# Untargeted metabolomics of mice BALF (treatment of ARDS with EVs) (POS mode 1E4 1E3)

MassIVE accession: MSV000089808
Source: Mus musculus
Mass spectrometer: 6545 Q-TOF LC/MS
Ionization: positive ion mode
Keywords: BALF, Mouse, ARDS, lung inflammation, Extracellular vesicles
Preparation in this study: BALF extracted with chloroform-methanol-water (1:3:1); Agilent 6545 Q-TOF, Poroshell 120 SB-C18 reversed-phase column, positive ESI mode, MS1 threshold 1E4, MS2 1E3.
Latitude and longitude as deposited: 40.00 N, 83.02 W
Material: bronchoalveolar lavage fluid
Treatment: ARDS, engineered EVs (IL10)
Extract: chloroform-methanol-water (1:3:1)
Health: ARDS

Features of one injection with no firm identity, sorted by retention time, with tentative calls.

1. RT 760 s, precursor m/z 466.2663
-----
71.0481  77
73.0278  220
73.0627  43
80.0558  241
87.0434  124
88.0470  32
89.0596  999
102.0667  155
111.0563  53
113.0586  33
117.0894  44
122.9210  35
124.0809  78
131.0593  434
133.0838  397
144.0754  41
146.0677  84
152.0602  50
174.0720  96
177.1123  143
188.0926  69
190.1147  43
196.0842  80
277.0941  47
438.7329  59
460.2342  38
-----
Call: Not annotated.

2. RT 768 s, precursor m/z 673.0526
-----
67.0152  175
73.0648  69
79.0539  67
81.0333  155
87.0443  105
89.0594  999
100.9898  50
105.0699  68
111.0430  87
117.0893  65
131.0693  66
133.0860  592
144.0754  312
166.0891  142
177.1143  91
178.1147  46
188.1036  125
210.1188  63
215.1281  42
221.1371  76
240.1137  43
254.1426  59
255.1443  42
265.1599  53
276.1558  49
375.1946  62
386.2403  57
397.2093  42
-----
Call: No confident match or formula.

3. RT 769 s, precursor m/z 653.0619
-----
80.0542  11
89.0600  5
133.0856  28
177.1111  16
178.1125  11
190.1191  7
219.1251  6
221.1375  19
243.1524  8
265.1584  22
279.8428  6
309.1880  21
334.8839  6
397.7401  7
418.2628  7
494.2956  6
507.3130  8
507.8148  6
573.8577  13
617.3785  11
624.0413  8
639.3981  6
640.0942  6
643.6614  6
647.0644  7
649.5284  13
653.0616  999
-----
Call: Unassigned.

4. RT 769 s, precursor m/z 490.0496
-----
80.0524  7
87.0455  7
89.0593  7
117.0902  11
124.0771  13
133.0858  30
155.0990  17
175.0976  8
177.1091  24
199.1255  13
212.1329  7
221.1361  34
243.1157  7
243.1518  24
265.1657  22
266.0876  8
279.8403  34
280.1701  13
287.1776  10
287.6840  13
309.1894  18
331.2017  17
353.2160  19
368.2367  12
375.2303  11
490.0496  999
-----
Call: No confident match or formula.

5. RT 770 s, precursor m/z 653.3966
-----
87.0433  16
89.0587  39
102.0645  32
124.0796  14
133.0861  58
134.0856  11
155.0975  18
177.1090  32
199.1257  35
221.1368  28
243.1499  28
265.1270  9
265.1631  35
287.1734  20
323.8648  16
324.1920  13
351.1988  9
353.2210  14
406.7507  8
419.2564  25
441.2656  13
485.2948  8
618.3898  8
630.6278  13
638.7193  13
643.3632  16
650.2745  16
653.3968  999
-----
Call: Unknown.

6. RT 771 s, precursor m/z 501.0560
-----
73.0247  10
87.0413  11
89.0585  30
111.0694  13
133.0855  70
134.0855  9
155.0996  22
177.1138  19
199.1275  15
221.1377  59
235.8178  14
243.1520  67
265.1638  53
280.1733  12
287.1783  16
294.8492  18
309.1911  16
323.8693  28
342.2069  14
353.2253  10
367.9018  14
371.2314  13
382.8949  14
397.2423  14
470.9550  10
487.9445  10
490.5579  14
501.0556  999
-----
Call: No annotation.

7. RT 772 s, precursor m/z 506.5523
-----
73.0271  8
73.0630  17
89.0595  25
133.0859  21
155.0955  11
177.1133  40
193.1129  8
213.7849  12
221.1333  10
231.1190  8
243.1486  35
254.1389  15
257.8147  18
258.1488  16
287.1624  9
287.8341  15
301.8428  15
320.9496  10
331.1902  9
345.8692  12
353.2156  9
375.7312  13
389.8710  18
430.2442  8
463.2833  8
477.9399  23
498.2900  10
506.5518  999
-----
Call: Not annotated.

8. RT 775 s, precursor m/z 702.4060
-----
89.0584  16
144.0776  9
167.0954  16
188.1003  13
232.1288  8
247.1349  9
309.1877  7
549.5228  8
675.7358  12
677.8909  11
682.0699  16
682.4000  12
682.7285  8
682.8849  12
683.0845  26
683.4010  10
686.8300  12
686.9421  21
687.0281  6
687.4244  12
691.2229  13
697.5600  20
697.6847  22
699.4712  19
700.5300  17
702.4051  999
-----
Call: Neutral losses: HF to 682.4000.

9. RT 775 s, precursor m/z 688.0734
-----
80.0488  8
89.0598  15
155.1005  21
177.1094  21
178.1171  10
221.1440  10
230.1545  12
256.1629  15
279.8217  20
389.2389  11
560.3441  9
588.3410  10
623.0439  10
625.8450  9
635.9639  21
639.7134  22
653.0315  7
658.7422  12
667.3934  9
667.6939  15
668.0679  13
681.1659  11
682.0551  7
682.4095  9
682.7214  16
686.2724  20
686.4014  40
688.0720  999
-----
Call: Neutral losses: HF to 668.0679.

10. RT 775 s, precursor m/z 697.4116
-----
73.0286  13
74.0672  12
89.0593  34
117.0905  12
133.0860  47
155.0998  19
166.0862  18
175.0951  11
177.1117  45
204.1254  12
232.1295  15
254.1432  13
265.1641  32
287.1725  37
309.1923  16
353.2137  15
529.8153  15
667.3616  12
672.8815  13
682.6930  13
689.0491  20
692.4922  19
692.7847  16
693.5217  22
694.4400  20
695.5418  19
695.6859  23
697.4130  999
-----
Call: No confident match or formula.

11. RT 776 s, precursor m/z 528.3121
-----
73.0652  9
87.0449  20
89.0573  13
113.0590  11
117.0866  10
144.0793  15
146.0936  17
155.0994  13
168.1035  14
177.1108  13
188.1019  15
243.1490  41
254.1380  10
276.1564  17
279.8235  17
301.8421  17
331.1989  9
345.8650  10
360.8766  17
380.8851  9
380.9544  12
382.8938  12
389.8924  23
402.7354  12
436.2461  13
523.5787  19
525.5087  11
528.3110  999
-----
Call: Unknown.

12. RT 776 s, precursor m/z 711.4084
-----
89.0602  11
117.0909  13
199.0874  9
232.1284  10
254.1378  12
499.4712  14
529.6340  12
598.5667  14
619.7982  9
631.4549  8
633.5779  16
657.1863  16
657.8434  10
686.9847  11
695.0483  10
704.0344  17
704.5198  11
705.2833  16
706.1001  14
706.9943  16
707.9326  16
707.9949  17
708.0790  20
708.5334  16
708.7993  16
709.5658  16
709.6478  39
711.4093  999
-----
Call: No confident match or formula.

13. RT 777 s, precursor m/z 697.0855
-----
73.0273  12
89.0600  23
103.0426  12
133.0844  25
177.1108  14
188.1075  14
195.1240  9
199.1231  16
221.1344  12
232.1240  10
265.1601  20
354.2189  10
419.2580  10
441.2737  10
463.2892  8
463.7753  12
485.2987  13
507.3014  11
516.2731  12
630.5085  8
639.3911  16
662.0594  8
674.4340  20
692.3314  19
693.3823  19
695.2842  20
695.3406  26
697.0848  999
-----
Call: No confident match or formula.

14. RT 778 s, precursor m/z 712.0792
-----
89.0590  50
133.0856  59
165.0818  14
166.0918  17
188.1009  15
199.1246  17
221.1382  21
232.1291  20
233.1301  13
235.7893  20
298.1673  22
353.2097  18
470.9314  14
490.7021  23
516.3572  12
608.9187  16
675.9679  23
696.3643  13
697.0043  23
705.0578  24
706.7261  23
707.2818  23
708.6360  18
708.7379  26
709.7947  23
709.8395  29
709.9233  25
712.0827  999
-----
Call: No confident match or formula.

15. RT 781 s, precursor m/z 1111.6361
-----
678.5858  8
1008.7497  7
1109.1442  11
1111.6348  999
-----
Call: Tentative composition C54H91N6O18+.

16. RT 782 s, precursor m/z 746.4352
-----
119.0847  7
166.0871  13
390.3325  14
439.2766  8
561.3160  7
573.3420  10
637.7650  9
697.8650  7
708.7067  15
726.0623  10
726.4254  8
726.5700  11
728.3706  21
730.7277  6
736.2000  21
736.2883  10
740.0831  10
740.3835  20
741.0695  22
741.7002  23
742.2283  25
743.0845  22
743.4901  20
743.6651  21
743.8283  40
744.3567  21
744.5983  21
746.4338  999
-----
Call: Neutral losses: HF to 726.4254.

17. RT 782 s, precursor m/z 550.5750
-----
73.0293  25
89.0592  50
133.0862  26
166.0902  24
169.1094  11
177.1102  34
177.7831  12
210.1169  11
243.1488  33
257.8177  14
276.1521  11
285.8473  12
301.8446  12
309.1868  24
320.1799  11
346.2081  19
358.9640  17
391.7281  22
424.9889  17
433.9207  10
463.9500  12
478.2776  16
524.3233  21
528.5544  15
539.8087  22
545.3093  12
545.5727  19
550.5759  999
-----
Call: No annotation.

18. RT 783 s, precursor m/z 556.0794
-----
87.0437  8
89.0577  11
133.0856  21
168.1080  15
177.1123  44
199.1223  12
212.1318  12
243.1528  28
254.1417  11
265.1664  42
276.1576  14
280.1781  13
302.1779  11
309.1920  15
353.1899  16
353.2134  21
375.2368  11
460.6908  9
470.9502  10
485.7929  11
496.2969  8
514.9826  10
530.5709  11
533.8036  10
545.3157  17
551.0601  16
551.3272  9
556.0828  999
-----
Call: No annotation.

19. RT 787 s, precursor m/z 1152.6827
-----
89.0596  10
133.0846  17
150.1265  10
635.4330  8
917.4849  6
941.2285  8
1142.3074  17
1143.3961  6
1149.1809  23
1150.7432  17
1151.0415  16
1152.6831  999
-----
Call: No annotation.
